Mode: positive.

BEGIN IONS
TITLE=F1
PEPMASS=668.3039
313.132 100
314.136 42
364.213 59
407.168 64
422.185 43
435.240 50
461.216 67 C24H30N4NaO4+
507.224 49
536.223 46
638.293 76
END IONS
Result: Ion formula probably C35H43N5NaO7+. This ion alone may not settle the call. Confidence 0.77. RT = 9.6 min

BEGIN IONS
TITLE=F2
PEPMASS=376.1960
73.066 10 C4H9O+
97.102 3
101.060 5 C5H9O2+
111.045 6 C6H7O2+
115.076 100 C6H11O2+
116.079 7
143.071 4
143.107 4
199.097 13 C10H15O4+
318.149 4
END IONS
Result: Ion formula probably C17H30NO8+. Confidence 0.52. RT = 9.6 min

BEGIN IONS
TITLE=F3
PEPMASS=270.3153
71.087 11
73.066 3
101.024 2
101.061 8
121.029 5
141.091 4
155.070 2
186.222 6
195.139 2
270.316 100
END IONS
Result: Composition C18H40N+; not identified further. RT = 9.6 min

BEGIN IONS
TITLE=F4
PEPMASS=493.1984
107.050 3
135.081 53 C9H11O+
136.084 4
161.096 15 C11H13O+
173.096 9 C12H13O+
191.107 4
227.084 100 C12H16ClO2+
228.087 10
229.080 22
353.248 4
END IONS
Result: Ion C26H34ClO7+, likely [M+H]+ of C26H33ClO7; structure open. Class: Benzene and substituted derivatives. Confidence 0.76. RT = 9.6 min.
Candidates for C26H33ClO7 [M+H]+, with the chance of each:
CC(C)(c1ccc(OCC(O)CCl)cc1)c1ccc(OCC(COC2CO2)OCC2CO2)cc1 (in silico): 12%
not listed: 88%

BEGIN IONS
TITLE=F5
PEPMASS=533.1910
100.113 8
117.055 4 C5H9O3+
135.081 4 C9H11O+
229.080 14
230.084 12
231.087 3
397.133 4
497.215 43 C26H34NaO8+
498.218 11
533.192 100 C26H35ClNaO8+ (precursor)
END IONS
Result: Ion formula probably C26H35ClNaO8+. Confidence 0.56. RT = 9.6 min

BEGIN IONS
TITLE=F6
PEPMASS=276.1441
71.087 10 C5H11+
73.066 81 C4H9O+
101.024 10 C4H5O3+
105.071 100 C8H9+
115.076 10 C6H11O2+
129.055 34 C6H9O3+
131.086 10 C10H11+
133.086 9 C6H13O3+
143.071 19
243.159 14
END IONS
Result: Ion C12H22NO6+, likely [M+NH4]+ of C12H18O6; structure open. Confidence 0.82. RT = 9.6 min

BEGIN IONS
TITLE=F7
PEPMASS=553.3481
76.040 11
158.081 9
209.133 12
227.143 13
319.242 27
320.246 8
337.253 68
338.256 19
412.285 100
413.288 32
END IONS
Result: Ion formula probably C29H49N2O8+. RT = 9.6 min

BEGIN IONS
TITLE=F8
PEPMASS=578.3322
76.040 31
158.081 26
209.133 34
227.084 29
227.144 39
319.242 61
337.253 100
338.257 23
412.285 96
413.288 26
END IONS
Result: By mass alone: 76.040 C2H6NO2+. No formula scored well. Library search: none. RT = 9.6 min

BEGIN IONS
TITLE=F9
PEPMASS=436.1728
73.066 10 C4H9O+
101.060 14 C5H9O2+
105.070 7 C8H9+
107.050 5 C7H7O+
115.076 35 C6H11O2+
117.055 15 C5H9O3+
143.071 16
151.039 6 C8H7O3+
185.118 9 C10H17O3+
436.173 100 C23H27NNaO6+ (precursor)
END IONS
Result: Ion C23H27NNaO6+, likely [M+Na]+ of C23H27NO6; structure open. This scan alone may not settle the call. Confidence 0.74. RT = 9.6 min

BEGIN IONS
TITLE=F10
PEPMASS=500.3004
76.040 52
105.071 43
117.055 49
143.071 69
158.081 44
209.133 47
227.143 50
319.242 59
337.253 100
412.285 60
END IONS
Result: Tentative formulas, best first: C29H42NO6+, score 0.65; C22H47NO9P+, score 0.13. If C29H42NO6+: assigned ions: 412.285 C26H38NO3+, 337.253 C24H33O+, 319.242 C24H31+, 227.143 C16H19O+, 209.133 C16H17+, 158.081 C7H12NO3+, 117.055 C5H9O3+, 105.071 C8H9+, 76.040 C2H6NO2+. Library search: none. RT = 9.6 min

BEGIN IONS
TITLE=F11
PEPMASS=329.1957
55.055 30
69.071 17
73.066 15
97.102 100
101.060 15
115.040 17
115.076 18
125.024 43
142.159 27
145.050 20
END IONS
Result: By mass alone: 142.159 C9H20N+, 115.076 C6H11O2+, 115.040 C5H7O3+, 101.060 C5H9O2+, 97.102 C7H13+, 73.066 C4H9O+, 69.071 C5H9+. No formula scored well. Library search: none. RT = 9.6 min

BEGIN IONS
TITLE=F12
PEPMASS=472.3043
73.066 16 C4H9O+
91.055 11 C7H7+
101.060 9 C5H9O2+
107.050 9 C7H7O+
115.076 67 C6H11O2+
117.055 14 C5H9O3+
143.071 10
337.253 14
412.283 11 C24H39NNaO3+
472.303 100 C26H43NNaO5+ (precursor)
END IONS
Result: [M+Na]+ of C26H43NO5; probably Glycoursodeoxycholic acid, CC(CCC(=O)NCC(=O)O)C1CCC2C3C(O)CC4CC(O)CCC4(C)C3CCC12C or a near isomer. This scan alone may not settle the call. Confidence 0.80. RT = 9.6 min.
Candidates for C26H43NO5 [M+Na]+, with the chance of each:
glycodeoxycholic acid, CC(CCC(=O)NCC(=O)O)C1CCC2C3CCC4CC(O)CCC4(C)C3CC(O)C12C: 13%
Glycohyodeoxycholic acid, CC(CCC(=O)NCC(=O)O)C1CCC2C3CC(O)C4CC(O)CCC4(C)C3CCC12C: 8%
CC(CCC(=O)O)C1CCC2C3C(O)CC4CC(OC(=O)CN)CCC4(C)C3CCC12C: 8%
Glycoursodeoxycholic acid, CC(CCC(=O)NCC(=O)O)C1CCC2C3C(O)CC4CC(O)CCC4(C)C3CCC12C: 4%
not listed: 67%

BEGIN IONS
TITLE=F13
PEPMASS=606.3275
76.040 24 C2H6NO2+
143.071 17
158.081 19 C7H12NO3+
209.132 39 C16H17+
213.165 19 C16H21+
227.143 28 C16H19O+
319.242 63 C24H31+
337.253 100 C24H33O+
338.255 22
412.285 58 C26H38NO3+
END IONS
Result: Ion formula probably C32H48NO10+. Confidence 0.55. RT = 9.6 min

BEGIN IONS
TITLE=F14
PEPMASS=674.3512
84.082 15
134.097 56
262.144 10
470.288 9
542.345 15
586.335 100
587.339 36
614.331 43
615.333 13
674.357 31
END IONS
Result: Losses from the precursor: C2H4O2 to 614.331. By mass alone: 134.097 C9H12N+, 84.082 C5H10N+. Possible markers: 84.082 (lysine or pipecolate immonium). No formula scored well. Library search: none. RT = 9.7 min

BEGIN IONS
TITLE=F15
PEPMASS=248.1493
55.055 7 C4H7+
73.066 12 C4H9O+
83.086 8 C6H11+
101.060 10 C5H9O2+
105.071 14 C8H9+
115.076 100 C6H11O2+
116.079 6
127.040 10 C6H7O3+
143.107 6 C8H15O2+
155.070 6 C8H11O3+
END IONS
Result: Ion C11H22NO5+, likely [M+NH4]+ of C11H18O5; structure open. Confidence 0.85. RT = 9.7 min

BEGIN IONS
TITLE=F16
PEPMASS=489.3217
117.055 100 C5H9O3+
209.133 28 C16H17+
213.164 17 C16H21+
227.143 28 C16H19O+
319.242 59
320.246 16
337.253 93 C24H33O+
338.256 22
412.285 25 C23H40O6+•
471.311 43 C29H43O5+
END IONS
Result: Ion C29H45O6+, likely [M+H-2H2O]+ of C29H48O8; structure open. Confidence 0.72. RT = 9.7 min

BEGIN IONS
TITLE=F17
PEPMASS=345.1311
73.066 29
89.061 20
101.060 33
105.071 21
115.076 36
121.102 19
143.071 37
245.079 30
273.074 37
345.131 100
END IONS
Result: By mass alone: 121.102 C9H13+, 105.071 C8H9+, 101.060 C5H9O2+, 89.061 C4H9O2+, 73.066 C4H9O+. Possible markers: 89.061 (polyethylene glycol unit). No formula scored well. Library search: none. RT = 9.7 min

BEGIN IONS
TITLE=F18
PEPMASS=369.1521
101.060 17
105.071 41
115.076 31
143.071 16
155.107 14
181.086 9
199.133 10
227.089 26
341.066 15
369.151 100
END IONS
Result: By mass alone: 105.071 C8H9+, 101.060 C5H9O2+. Tentative formulas, best first: C22H25O3S+, score 0.21; C16H26NaO8+, score 0.13. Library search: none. RT = 9.7 min

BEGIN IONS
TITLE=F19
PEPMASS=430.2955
76.040 63 C2H6NO2+
115.076 38 C6H11O2+
209.133 47 C16H17+
227.143 55 C16H19O+
319.242 74 C24H31+
321.257 42 C24H33+
337.253 94 C24H33O+
339.268 71 C24H35O+
412.284 62 C26H38NO3+
414.300 100
END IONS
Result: Composition C26H40NO4+; not identified further. Class: Steroids and steroid derivatives. This scan alone may not settle the call. Confidence 0.94. RT = 9.7 min

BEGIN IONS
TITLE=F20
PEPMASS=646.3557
84.082 48 C5H10N+
140.071 6 C7H10NO2+
255.170 5
259.144 5
470.288 12 C26H41NNaO5+
530.309 5
586.335 100 C31H49NNaO8+
587.339 38
588.343 6
646.356 69 C33H53NNaO10+ (precursor)
END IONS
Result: Ion C33H53NNaO10+, likely [M+Na]+ of C33H53NO10; structure open. Confidence 0.76. RT = 9.8 min

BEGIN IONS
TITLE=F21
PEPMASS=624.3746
117.055 100 C5H9O3+
174.076 18 C7H12NO4+
209.133 15 C16H17+
227.143 16 C16H19O+
319.242 36 C24H31+
337.253 79 C24H33O+
338.256 21
412.285 21 C26H38NO3+
510.322 29 C31H44NO5+
528.332 20 C31H46NO6+
END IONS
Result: Ion C33H54NO10+, likely [M+H]+ of C33H53NO10; structure open. Class: Steroids and steroid derivatives. Confidence 0.82. RT = 9.8 min

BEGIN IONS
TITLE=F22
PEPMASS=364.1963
73.066 13 C4H9O+
83.050 15 C5H7O+
103.040 6 C4H7O3+
105.071 10 C8H9+
115.076 100 C6H11O2+
116.079 7
117.055 8 C5H9O3+
143.071 78
144.074 7
187.097 12 C9H15O4+
END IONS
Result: Ion C16H30NO8+, likely [M+NH4]+ of C16H26O8; structure open. Confidence 0.78. RT = 9.8 min

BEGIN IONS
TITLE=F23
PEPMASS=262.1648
55.055 12 C4H7+
83.050 8 C5H7O+
86.061 7
97.102 100 C7H13+
98.105 8
105.070 6 C8H9+
115.076 8 C6H11O2+
117.055 10 C5H9O3+
120.081 17
146.027 17
END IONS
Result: Ion C12H24NO5+, likely [M+NH4]+ of C12H20O5; structure open. Confidence 0.87. RT = 9.8 min

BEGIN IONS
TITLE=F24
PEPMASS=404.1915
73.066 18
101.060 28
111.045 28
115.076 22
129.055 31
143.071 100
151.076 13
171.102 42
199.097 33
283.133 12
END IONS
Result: Tentative formulas, best first: C18H30NO9+, score 0.83. If C18H30NO9+: main product ions: 199.097 C10H15O4+, 171.102 C9H15O3+, 151.076 C9H11O2+, 129.055 C6H9O3+, 115.076 C6H11O2+, 111.045 C6H7O2+, 101.060 C5H9O2+, 73.066 C4H9O+. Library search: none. RT = 9.8 min

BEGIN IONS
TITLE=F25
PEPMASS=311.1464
91.055 28 C7H7+
95.086 25 C7H11+
101.060 20 C5H9O2+
105.071 28 C8H9+
107.086 24 C8H11+
115.076 25 C6H11O2+
159.065 100 C7H11O4+
161.132 24 C12H17+
239.089 38 C10H16NaO5+
311.147 54 C14H24NaO6+ (precursor)
END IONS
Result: Ion formula probably C14H24NaO6+. Confidence 0.56. RT = 9.8 min

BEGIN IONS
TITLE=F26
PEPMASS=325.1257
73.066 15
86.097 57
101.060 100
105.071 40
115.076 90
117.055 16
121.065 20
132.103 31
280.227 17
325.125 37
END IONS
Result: By mass alone: 132.103 C6H14NO2+, 121.065 C8H9O+, 117.055 C5H9O3+, 105.071 C8H9+, 101.060 C5H9O2+, 86.097 C5H12N+, 73.066 C4H9O+. Possible markers: 86.097 (leucine or isoleucine immonium). No formula scored well. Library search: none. RT = 9.8 min

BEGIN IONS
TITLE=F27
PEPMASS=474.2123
55.019 22 C3H3O+
73.066 29 C4H9O+
100.113 22 C6H14N+
101.060 21 C5H9O2+
105.071 20 C8H9+
107.050 27 C7H7O+
115.076 100 C6H11O2+
117.055 22 C5H9O3+
396.182 22 C23H26NO5+
413.195 21
END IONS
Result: Ion formula probably C25H32NO8+. Confidence 0.84. RT = 9.8 min

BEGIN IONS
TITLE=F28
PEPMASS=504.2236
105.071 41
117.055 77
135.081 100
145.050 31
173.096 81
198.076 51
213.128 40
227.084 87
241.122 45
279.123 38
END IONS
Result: By mass alone: 117.055 C5H9O3+, 105.071 C8H9+. No formula scored well. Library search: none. RT = 9.8 min

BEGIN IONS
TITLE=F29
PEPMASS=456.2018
59.050 100 C3H7O+
100.113 83 C6H14N+
105.070 77 C8H9+
107.050 63 C7H7O+
115.076 65 C6H11O2+
117.055 52 C5H9O3+
143.071 59
171.102 62 C9H15O3+
265.122 52 C18H17O2+
413.196 42 C24H29O6+
END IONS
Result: Ion formula probably C25H30NO7+. This scan alone may not settle the call. Confidence 0.79. RT = 9.9 min

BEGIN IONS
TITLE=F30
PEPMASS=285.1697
69.071 20 C5H9+
71.087 90 C5H11+
73.066 46 C4H9O+
87.045 43 C4H7O2+
101.060 98 C5H9O2+
115.039 100 C5H7O3+
115.076 20 C6H11O2+
127.076 23 C7H11O2+
131.034 27 C5H7O4+
161.133 21 C12H17+
END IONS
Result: Ion C15H25O5+, likely [M+H]+ of C15H24O5; structure open. Confidence 0.76. RT = 9.9 min

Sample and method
Organism or sample type: Fusarium fujikuroi
Instrument: Q Exactive
Treatment: unconditioned medium control
Material: culture extract
Medium: high-nitrogen ICI medium (60 mM NH4NO3)
Data set: Fusarium
Accession: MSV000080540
